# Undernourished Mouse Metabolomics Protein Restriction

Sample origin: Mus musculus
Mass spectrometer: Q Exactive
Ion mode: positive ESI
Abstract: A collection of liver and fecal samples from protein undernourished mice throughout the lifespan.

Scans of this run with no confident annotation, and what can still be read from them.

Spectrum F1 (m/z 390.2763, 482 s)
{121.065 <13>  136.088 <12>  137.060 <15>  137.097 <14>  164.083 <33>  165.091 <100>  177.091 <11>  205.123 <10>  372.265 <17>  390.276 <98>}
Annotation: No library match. Formula candidates: C22H36N3O3+ (score 0.77, explains 93%); C21H41ClNO3+ (score 0.19, explains 97%). The first would be C22H35N3O3 as [M+H]+. If C22H36N3O3+: fragment formulas: 372.265 C22H34N3O2+, 205.123 C13H17O2+, 177.091 C11H13O2+, 165.091 C10H13O2+, 137.097 C9H13O+, 137.060 C8H9O2+, 121.065 C8H9O+. Mass differences fit H2O to 372.265.

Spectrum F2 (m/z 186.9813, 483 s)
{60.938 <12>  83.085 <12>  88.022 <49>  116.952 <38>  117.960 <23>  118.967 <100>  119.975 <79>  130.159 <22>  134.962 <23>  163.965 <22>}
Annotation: Likely inorganic or metal-containing ion.

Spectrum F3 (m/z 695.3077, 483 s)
{68.097 <4>  445.239 <13>  503.240 <10>  563.267 <17>[C34H35N4O4+]  605.275 <18>[C36H37N4O5+ (C3H6O3 lost)]  695.307 <100>[C39H43N4O8+ (precursor)]}
Annotation: Ion C39H43N4O8+, likely [M+H]+ of C39H42N4O8; structure open. This scan alone may not settle the call.
Structure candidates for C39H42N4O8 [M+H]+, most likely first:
- 0.23 C=Cc1c(C)c2cc3[nH]c(cc4nc(cc5nc(cc1[nH]2)C(C)=C5CCC(=O)OC1OC(CO)C(O)C1O)C(CCC(=O)O)=C4C)c(C)c3C=C
- 0.03 C=Cc1c(C)c2cc3nc(cc4nc(cc5c(C=C)c(C)c(cc1[nH]2)n5C1OC(CO)C(O)C1O)C(C)=C4CCC(=O)O)C(CCC(=O)O)=C3C (in silico)
- 0.74 none of these

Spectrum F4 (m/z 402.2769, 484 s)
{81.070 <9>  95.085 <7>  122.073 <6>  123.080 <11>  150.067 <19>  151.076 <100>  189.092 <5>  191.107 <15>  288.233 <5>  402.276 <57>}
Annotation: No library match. Formula candidates: C21H41NO4P+ (score 0.37, explains 81%); C23H36N3O3+ (score 0.09, explains 85%). Low-mass fragments fit 95.085 C7H11+, 81.070 C6H9+.

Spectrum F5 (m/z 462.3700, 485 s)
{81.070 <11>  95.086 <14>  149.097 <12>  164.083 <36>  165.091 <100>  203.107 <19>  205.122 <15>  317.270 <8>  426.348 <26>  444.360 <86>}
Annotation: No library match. Formula candidates: C27H48N3O3+ (score 0.79, explains 80%); C25H53NO4P+ (score 0.19, explains 80%). The first would be C27H47N3O3 as [M+H]+. If C27H48N3O3+: assigned ions: 444.360 C27H46N3O2+, 426.348 C27H44N3O+, 205.122 C13H17O2+, 203.107 C13H15O2+, 165.091 C10H13O2+, 149.097 C10H13O+, 95.086 C7H11+, 81.070 C6H9+. Mass differences fit H2O to 444.360, 2 H2O to 426.348.

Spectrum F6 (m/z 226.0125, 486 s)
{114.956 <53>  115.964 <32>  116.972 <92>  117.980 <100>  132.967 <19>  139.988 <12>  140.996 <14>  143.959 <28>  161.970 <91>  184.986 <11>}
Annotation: Likely inorganic or metal-containing ion.

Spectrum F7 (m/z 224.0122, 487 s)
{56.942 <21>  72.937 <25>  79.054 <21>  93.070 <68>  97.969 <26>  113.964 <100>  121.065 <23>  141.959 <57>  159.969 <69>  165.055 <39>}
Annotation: Likely inorganic or metal-containing ion.

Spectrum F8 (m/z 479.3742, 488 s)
{69.070 <11>[C5H9+]  81.070 <24>[C6H9+]  95.085 <16>[C7H11+]  109.101 <8>[C8H13+]  137.096 <8>[C9H13O+]  149.096 <13>[C10H13O+]  163.112 <10>[C11H15O+]  165.091 <100>[C10H13O2+]  205.122 <12>[C13H17O2+]  443.353 <23>[C29H47O3+ (2 H2O lost)]}
Annotation: [M+H]+ of C29H50O5; a weak lead is Cc1c(C)c2c(c(C)c1O)CCC(C)(CCCC(C)CCCC(C)(O)CCC(O)C(C)(C)O)O2 or something close to it. Class: Prenol lipids.
Structure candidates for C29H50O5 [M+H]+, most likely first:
- 0.12 Cc1c(C)c2c(c(C)c1O)CCC(C)(CCCC(C)CCCC(C)(O)CCC(O)C(C)(C)O)O2
- 0.06 CCC(O)C(O)CCC(C)(O)CCCC(C)CCCC1(C)CCc2c(C)c(O)c(C)c(C)c2O1
- 0.04 Cc1c(C)c2c(c(C)c1O)CCC(C)(CCCC(CO)CCCC(CO)CCCC(C)CO)O2
- 0.78 none of these

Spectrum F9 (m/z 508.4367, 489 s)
{81.070 <5>[C6H9+]  83.085 <5>[C6H11+]  93.070 <5>[C7H9+]  95.086 <5>[C7H11+]  135.133 <4>  149.096 <14>[C10H13O+]  165.091 <100>[C10H13O2+]  205.122 <5>[C13H17O2+]  427.356 <19>[C29H47O2+ (C2H11NO2 lost)]  441.267 <5>}
Annotation: Ion C31H58NO4+, likely [M+NH4]+ of C31H54O4; structure open. Class: Prenol lipids.

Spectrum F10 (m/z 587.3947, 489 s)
{69.070 <18>[C5H9+]  123.044 <75>[C7H7O2+]  149.060 <25>[C9H9O2+]  163.076 <25>[C10H11O2+]  167.034 <100>[C8H7O4+]  177.055 <15>[C10H9O3+]  177.090 <11>[C11H13O2+]  263.200 <28>[C17H27O2+]  289.180 <34>[C18H25O3+]  307.190 <98>[C18H27O4+]}
Annotation: [M+H]+ of C35H54O7; a weak lead is Integracin B, CCCC(O)CCCCCCCc1cc(O)cc(O)c1C(=O)OC(CCC)CCCCCCCc1cc(O)cc(O)c1 or something close to it. Class: Benzene and substituted derivatives.
Structure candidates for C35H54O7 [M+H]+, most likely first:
- 0.60 Integracin B, CCCC(O)CCCCCCCc1cc(O)cc(O)c1C(=O)OC(CCC)CCCCCCCc1cc(O)cc(O)c1
- 0.40 none of these

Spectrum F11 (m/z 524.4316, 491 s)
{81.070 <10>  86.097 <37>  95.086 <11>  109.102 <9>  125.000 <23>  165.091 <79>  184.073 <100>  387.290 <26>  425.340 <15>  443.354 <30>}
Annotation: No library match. No formula scored well. Low-mass fragments fit 109.102 C8H13+, 95.086 C7H11+, 86.097 C5H12N+, 81.070 C6H9+.

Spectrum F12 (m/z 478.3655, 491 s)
{121.065 <6>[C8H9O+]  136.088 <11>  137.096 <9>[C9H13O+]  164.083 <26>  165.091 <100>[C10H13O2+]  166.095 <6>  205.123 <7>[C13H17O2+]  442.346 <9>[C25H49NO3P+ (2 H2O lost)]  460.355 <15>[C25H51NO4P+ (H2O lost)]  478.365 <27>[C25H53NO5P+ (precursor)]}
Annotation: Tentative composition C25H53NO5P+. This ion alone may not settle the call.

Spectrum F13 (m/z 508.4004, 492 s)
{69.070 <13>[C5H9+]  81.070 <26>[C6H9+]  95.086 <25>[C7H11+]  109.101 <20>[C8H13+]  123.117 <12>[C9H15+]  151.075 <30>[C9H11O2+]  165.092 <28>[C10H13O2+]  167.071 <76>[C9H11O3+]  427.320 <18>[C28H43O3+ (C2H11NO2 lost)]  445.331 <100>[C28H45O4+ (C2H9NO lost)]}
Annotation: Ion C30H54NO5+, likely [M+NH4]+ of C30H50O5; structure open. This scan alone may not settle the call.

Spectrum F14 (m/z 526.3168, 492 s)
{57.070 <22>[C4H9+]  71.086 <21>[C5H11+]  86.096 <50>[C5H12N+]  88.039 <43>[C3H6NO2+]  98.984 <24>[H4O4P+]  106.050 <19>[C3H8NO3+]  125.000 <41>[C2H6O4P+]  184.073 <100>[C5H15NO4P+]  185.077 <28>  341.305 <44>[C21H41O3+]}
Annotation: A weak lead: LPS 18:0, C24H48NO9P, [M+H]+.

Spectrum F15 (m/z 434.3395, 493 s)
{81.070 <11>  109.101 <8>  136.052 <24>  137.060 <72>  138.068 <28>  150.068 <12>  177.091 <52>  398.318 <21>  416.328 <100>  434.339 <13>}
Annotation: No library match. Formula candidates: C25H44N3O3+ (score 0.82, explains 100%). The first would be C25H43N3O3 as [M+H]+. If C25H44N3O3+: fragments: 416.328 C25H42N3O2+, 398.318 C25H40N3O+, 177.091 C11H13O2+, 137.060 C8H9O2+, 109.101 C8H13+, 81.070 C6H9+. Mass differences fit H2O to 416.328, 2 H2O to 398.318.
